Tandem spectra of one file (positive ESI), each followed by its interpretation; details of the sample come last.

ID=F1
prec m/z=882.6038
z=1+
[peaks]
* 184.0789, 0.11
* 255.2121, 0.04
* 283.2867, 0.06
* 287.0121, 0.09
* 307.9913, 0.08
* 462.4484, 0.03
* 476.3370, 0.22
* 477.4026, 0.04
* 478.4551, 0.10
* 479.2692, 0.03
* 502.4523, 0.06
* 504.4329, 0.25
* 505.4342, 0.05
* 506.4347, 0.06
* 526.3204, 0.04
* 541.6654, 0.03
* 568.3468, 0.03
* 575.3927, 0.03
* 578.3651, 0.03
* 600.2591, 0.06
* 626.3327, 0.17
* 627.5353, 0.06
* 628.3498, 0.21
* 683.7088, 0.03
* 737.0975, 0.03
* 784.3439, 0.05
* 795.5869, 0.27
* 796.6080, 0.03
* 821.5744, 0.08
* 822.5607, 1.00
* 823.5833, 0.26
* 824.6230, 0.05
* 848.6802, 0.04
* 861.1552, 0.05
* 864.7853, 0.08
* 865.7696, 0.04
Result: Best ion formula, uncertain: C45H89NO13P+. Another ion of the same compound would help confirm this. Estimated probability 0.76. Observed at 3156 s.
Peaks:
m/z 476.3370 C28H46NO5+
m/z 626.3327 C28H53NO12P+
m/z 795.5869 C45H81NO10+•

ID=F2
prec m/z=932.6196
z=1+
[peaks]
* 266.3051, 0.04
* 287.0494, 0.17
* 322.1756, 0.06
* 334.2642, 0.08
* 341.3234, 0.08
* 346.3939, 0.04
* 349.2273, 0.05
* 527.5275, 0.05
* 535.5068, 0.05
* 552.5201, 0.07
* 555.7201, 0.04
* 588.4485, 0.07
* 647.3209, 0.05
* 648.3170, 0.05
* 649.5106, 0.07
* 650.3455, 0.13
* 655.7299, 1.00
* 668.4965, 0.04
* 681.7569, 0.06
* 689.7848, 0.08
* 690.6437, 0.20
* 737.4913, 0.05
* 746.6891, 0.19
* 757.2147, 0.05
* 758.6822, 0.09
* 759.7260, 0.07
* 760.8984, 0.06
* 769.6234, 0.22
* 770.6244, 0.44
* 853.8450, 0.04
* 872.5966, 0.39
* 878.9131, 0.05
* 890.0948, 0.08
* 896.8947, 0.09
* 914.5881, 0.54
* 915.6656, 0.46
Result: Best ion formula, uncertain: C49H91NO13P+. This scan alone may not settle the call. Observed at 3170 s.

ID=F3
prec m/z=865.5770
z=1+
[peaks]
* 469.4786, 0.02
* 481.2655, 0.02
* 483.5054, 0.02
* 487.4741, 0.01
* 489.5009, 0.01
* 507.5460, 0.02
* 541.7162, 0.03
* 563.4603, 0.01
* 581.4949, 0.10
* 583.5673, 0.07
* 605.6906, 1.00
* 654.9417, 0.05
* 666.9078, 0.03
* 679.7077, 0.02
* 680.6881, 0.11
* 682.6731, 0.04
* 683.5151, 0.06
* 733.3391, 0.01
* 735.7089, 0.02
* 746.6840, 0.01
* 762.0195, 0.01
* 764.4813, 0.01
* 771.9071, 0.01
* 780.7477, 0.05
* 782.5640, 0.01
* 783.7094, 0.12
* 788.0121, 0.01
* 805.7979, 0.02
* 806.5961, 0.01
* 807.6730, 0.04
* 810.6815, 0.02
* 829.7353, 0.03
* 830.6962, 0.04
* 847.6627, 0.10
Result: Best ion formula, uncertain: C45H86O13P+. Another ion of the same compound would help confirm this. Some main peaks are unassigned, so the spectrum may be mixed. Observed at 3170 s.

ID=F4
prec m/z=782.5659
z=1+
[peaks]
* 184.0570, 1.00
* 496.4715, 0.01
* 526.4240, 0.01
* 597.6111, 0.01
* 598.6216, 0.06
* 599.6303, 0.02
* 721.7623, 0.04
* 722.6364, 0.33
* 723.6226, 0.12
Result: The ion is C44H81NO8P+. Another ion of the same compound would help confirm this. Observed at 3178 s.

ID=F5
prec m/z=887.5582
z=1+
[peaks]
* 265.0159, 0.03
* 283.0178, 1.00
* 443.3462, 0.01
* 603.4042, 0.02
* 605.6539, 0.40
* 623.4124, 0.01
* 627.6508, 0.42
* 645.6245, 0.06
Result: Likely formula C45H85O13P ([M+Na]+, ion C45H85NaO13P+). Likely class: Glycerophospholipids. Estimated probability 0.75. Observed at 3179 s.
Peaks:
m/z 283.0178 C6H13NaO9P+

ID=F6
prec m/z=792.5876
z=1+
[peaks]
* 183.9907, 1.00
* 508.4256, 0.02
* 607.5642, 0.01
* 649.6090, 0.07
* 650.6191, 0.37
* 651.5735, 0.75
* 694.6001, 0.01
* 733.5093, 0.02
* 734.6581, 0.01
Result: Best ion formula, uncertain: C46H83NO7P+. Observed at 3187 s.

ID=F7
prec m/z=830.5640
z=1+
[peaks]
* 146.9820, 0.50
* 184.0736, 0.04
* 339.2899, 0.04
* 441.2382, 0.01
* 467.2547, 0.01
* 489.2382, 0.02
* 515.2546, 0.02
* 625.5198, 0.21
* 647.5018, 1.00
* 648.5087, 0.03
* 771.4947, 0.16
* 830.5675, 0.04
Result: Likely formula C46H82NO8P ([M+Na]+, ion C46H82NNaO8P+). Likely class: Glycerophospholipids. Estimated probability 0.78. Observed at 3187 s.
Peaks:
m/z 146.9820 C2H5NaO4P+
m/z 771.4947 C43H73NaO8P+ loss of C3H9N
m/z 830.5675 C46H82NNaO8P+ precursor

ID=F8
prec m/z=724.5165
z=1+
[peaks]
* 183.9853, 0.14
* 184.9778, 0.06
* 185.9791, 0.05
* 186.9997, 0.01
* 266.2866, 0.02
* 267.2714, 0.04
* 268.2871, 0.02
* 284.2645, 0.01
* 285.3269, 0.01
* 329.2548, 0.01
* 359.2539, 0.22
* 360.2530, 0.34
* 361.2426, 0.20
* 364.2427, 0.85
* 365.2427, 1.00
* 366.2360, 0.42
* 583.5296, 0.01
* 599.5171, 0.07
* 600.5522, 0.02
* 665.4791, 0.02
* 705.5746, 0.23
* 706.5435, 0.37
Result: Best ion formula, uncertain: C41H73NO7P+. What was isolated is the M+2 isotope of that ion. Observed at 3190 s.

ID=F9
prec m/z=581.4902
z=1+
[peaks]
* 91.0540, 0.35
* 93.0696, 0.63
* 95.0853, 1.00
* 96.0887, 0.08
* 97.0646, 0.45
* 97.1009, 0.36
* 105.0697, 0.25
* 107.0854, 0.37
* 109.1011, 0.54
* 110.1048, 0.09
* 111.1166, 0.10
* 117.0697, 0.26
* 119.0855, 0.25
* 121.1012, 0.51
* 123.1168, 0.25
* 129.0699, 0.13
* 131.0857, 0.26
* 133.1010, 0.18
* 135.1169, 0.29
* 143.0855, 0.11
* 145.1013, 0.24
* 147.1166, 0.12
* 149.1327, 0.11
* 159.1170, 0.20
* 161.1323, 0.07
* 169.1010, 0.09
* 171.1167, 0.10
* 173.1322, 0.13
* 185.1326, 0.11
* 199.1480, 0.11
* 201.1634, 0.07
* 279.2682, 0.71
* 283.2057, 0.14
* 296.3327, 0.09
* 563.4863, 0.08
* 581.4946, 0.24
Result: Best ion formula, uncertain: C39H65O3+. Observed at 3194 s.
Peaks:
m/z 91.0540 C7H7+
m/z 93.0696 C7H9+
m/z 95.0853 C7H11+
m/z 97.0646 C6H9O+
m/z 97.1009 C7H13+
m/z 105.0697 C8H9+
m/z 107.0854 C8H11+
m/z 109.1011 C8H13+
m/z 111.1166 C8H15+
m/z 117.0697 C9H9+
m/z 119.0855 C9H11+
m/z 121.1012 C9H13+
m/z 123.1168 C9H15+
m/z 129.0699 C10H9+
m/z 131.0857 C10H11+
m/z 133.1010 C10H13+
m/z 135.1169 C10H15+
m/z 143.0855 C11H11+
m/z 145.1013 C11H13+
m/z 147.1166 C11H15+
m/z 149.1327 C11H17+
m/z 159.1170 C12H15+
m/z 161.1323 C12H17+
m/z 169.1010 C13H13+
m/z 171.1167 C13H15+
m/z 173.1322 C13H17+
m/z 185.1326 C14H17+
m/z 199.1480 C15H19+
m/z 201.1634 C15H21+
m/z 279.2682 C19H35O+
m/z 283.2057 C20H27O+
m/z 581.4946 C39H65O3+ precursor

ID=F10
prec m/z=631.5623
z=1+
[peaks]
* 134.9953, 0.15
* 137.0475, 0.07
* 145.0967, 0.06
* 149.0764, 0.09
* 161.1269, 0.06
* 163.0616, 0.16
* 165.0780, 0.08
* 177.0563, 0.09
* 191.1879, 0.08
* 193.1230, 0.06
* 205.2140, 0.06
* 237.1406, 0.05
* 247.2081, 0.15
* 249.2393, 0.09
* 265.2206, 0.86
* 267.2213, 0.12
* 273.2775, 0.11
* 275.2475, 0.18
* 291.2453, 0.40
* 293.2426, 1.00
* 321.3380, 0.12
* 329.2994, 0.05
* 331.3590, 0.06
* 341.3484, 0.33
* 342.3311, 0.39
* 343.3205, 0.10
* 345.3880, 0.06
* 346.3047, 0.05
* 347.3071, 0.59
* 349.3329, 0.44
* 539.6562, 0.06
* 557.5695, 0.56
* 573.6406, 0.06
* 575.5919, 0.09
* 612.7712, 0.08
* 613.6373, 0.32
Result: Best ion formula, uncertain: C41H75O4+. This scan alone may not settle the call. Some main peaks are unassigned, so the spectrum may be mixed. Observed at 3196 s.

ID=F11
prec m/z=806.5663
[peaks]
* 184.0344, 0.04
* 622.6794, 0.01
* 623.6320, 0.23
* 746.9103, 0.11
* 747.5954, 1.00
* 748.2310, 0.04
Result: Best ion formula, uncertain: C46H81NO8P+. This scan alone may not settle the call. Observed at 3201 s.

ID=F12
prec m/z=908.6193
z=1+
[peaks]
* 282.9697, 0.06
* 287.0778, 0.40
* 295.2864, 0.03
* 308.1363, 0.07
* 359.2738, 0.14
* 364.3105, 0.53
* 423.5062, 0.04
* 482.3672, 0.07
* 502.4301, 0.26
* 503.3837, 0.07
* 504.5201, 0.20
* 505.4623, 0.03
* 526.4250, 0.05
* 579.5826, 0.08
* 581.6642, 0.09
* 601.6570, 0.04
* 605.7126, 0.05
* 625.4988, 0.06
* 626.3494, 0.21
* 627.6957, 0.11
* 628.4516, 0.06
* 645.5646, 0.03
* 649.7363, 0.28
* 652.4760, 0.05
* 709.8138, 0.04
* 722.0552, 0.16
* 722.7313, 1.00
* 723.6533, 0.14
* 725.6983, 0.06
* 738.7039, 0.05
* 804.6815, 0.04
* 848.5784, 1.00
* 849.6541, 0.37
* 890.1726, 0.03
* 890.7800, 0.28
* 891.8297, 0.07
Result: Best ion formula, uncertain: C47H91NO13P+. Observed at 3204 s.

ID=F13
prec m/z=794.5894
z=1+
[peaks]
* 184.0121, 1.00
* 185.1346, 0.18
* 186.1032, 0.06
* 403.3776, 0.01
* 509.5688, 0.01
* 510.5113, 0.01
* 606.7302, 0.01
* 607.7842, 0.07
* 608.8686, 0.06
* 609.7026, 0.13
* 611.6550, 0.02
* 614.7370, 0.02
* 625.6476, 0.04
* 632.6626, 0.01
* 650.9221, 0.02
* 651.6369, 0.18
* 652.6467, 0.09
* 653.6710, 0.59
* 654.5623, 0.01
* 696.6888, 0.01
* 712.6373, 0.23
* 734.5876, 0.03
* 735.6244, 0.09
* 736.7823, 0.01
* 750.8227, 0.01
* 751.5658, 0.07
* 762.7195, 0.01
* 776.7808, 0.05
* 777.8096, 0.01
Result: Best ion formula, uncertain: C42H85NO10P+. This scan alone may not settle the call. Observed at 3207 s.

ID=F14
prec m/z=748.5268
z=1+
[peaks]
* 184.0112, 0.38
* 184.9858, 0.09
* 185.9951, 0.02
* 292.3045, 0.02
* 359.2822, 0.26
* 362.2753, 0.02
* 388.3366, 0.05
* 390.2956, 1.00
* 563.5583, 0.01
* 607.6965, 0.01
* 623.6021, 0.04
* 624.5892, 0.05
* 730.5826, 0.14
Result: Best ion formula, uncertain: C43H75NO7P+. This scan alone may not settle the call. Observed at 3209 s.

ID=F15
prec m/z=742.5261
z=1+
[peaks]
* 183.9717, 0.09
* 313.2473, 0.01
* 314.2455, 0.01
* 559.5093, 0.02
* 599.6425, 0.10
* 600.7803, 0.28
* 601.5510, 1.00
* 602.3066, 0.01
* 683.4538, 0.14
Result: Best ion formula, uncertain: C41H75NO8P+. What was isolated is the M+2 isotope of that ion. Observed at 3210 s.

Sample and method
Sample origin: Homo sapiens
Mass spectrometer: LTQ Orbitrap Velos
Preparation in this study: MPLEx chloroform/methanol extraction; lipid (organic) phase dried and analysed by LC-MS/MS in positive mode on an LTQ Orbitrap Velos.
Time: 0 hours
Method: lipidomics, positive mode
Treatment: icMERS-CoV infection
Material: Calu-3 2B4 cells
Project: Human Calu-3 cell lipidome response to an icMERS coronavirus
